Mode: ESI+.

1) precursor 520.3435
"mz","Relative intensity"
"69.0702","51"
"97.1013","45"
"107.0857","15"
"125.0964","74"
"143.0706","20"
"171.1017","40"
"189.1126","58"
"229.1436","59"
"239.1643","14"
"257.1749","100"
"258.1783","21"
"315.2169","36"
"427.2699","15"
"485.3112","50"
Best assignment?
Best ion formula, uncertain: C33H46NO4+. This spectrum alone may not be enough to confirm it. tR 305 s.
Assigned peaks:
  257.1749 C14H25O4+
  239.1643 C14H23O3+
  229.1436 C12H21O4+
  189.1126 C9H17O4+
  171.1017 C9H15O3+
  143.0706 C7H11O3+
  125.0964 C8H13O+
  107.0857 C8H11+
  97.1013 C7H13+
  69.0702 C5H9+

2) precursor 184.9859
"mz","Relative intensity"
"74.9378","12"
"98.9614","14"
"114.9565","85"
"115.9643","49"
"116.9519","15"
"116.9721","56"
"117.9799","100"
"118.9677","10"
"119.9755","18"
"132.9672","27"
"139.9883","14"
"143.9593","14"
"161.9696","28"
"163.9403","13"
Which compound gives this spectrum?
Likely inorganic or metal-containing ion. tR 303 s.

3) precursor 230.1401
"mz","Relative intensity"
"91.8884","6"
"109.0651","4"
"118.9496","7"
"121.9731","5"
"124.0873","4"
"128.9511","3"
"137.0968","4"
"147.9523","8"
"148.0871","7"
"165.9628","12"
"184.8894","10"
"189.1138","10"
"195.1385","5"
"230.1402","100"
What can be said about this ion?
Best ion formula, uncertain: C12H16N5+. A better scan would help confirm this. tR 305 s.

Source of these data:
Sample origin: Homo sapiens
Acquired on: Q Exactive
Study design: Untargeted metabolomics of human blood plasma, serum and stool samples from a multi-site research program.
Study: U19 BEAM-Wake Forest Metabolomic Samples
